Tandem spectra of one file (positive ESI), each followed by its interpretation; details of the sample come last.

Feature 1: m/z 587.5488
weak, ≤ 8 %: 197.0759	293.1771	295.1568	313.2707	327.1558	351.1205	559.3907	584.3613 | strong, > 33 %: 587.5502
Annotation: Best ion formula, uncertain: C36H72N2NaO2+. This ion alone may not settle the call. RT 12.8 min.

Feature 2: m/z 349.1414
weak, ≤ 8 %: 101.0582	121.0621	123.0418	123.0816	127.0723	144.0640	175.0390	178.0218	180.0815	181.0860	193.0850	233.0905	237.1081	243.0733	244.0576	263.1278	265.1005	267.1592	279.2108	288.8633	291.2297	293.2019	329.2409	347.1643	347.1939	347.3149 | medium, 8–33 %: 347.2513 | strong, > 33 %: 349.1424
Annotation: Best ion formula, uncertain: C20H22NaO4+. This scan alone may not settle the call. RT 12.8 min.

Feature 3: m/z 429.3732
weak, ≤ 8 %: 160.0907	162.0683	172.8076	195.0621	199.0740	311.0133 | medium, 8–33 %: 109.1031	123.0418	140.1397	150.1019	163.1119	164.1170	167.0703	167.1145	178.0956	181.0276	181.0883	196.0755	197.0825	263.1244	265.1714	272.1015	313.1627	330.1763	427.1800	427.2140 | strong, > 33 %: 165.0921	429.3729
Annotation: Ion formula C29H49O2+; adduct and structure open. This scan alone may not settle the call. RT 12.9 min.

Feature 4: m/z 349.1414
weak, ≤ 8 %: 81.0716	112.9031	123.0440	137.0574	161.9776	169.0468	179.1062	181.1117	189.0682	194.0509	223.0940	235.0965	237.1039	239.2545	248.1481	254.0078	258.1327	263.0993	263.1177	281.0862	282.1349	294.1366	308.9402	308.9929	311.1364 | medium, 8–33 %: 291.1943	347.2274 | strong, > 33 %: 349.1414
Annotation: Best ion formula, uncertain: C20H22NaO4+. This scan alone may not settle the call. RT 12.9 min.

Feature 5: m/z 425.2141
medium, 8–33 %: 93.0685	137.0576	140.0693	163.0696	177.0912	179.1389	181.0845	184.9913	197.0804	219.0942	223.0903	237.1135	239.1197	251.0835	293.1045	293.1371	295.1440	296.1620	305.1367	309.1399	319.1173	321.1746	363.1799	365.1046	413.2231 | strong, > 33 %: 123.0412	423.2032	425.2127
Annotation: Best ion formula, uncertain: C20H34NaO8+. This scan alone may not settle the call. RT 12.9 min.

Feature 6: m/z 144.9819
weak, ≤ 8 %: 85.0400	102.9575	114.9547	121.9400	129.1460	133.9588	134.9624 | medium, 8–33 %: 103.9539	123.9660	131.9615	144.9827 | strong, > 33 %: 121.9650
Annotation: Likely inorganic or metal-containing ion. RT 12.9 min.

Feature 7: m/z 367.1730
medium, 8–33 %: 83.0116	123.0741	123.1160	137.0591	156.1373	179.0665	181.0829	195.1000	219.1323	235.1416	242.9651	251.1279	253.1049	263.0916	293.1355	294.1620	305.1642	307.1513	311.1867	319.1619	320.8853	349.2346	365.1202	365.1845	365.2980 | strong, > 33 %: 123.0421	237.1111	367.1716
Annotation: Best ion formula, uncertain: C17H28NaO7+. This spectrum alone may not be enough to confirm it. RT 12.9 min.

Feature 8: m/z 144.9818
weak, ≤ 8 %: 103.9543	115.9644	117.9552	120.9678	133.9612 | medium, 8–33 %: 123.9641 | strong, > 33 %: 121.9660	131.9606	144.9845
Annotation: Likely inorganic or metal-containing ion. RT 12.9 min.

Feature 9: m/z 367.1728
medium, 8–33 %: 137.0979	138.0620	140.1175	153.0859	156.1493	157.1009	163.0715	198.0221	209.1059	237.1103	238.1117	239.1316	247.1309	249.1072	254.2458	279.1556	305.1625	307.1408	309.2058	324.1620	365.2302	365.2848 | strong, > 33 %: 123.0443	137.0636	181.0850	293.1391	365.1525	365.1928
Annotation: Small ions: 157.1009 C12H13+, 156.1493 C8H18N3+, 140.1175 C7H14N3+, 123.0443 C7H7O2+. RT 12.9 min.

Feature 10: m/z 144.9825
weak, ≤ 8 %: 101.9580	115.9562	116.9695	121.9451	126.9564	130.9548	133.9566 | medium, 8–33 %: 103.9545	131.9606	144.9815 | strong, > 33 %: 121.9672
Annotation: Likely iron adduct ion: FeC3H7NO2+. This scan alone may not settle the call. RT 12.9 min.

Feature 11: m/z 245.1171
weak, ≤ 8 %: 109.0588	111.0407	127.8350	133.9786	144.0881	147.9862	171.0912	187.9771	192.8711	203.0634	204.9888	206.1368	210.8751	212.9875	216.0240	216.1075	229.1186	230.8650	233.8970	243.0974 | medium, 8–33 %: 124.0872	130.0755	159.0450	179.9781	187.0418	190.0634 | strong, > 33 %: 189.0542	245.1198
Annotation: Losses from the precursor: C4H8 to 189.0542. Small ions: 171.0912 C11H11N2+. RT 12.9 min.

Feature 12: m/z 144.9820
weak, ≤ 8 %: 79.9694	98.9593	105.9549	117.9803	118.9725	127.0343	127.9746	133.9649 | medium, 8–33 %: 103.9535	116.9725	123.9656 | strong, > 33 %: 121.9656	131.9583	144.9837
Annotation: Likely inorganic or metal-containing ion. RT 12.9 min.

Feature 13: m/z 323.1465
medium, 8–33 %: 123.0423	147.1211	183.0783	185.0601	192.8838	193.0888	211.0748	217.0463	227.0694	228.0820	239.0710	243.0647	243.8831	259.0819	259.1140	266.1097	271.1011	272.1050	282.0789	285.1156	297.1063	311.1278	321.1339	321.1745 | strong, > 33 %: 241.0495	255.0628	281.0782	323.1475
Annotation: Best ion formula, uncertain: C15H24NaO6+. This spectrum alone may not be enough to confirm it. Some main peaks are unassigned, so the spectrum may be mixed. RT 13.0 min.

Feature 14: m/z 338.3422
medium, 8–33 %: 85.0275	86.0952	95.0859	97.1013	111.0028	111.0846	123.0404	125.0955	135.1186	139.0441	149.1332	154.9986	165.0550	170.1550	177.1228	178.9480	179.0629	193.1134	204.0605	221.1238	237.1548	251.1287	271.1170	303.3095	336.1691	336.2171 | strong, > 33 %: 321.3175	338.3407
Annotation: Best ion formula, uncertain: C22H44NO+. This scan alone may not settle the call. RT 13.0 min.

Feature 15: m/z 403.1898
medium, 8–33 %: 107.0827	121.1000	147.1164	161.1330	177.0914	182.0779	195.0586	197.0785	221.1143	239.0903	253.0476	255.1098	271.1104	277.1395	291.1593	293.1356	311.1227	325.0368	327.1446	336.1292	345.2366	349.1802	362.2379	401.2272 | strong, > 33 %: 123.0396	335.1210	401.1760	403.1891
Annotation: Best ion formula, uncertain: C24H28NaO4+. This ion alone may not settle the call. RT 13.0 min.

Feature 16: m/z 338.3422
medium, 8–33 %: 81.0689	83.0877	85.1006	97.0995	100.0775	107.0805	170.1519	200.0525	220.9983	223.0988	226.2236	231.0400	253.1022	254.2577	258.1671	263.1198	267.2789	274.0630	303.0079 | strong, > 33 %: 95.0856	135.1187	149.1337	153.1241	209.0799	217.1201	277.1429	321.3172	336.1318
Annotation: Small ions: 95.0856 C7H11+, 85.1006 C6H13+. RT 13.0 min.

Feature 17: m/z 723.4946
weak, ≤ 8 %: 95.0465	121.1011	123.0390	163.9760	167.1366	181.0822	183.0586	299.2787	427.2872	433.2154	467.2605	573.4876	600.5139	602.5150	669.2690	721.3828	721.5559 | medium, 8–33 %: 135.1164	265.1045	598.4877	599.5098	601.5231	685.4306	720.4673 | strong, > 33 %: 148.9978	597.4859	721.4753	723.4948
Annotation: Best ion formula, uncertain: C39H73NaO8P+. RT 13.0 min.

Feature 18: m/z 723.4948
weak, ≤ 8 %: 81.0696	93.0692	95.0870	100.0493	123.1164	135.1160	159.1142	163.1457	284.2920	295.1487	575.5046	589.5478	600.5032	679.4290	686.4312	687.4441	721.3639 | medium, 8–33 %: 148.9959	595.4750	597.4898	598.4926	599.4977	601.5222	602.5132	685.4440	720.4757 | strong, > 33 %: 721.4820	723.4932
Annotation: Best ion formula, uncertain: C39H73NaO8P+. This scan alone may not settle the call. RT 13.1 min.

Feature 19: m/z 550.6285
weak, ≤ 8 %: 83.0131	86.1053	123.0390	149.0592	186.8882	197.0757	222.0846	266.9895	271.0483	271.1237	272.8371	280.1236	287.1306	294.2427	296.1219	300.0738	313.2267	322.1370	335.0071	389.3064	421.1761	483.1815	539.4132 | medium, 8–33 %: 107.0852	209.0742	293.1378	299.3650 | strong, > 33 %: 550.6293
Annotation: Best ion formula, uncertain: C38H80N+. RT 13.1 min.

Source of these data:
Organism or sample type: Citrus sinensis
Acquired on: maXis 4G
Preparation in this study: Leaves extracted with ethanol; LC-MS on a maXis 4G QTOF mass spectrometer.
Extract: ethanol
Material: leaf
Method: maXis 4G LC-MS
Project: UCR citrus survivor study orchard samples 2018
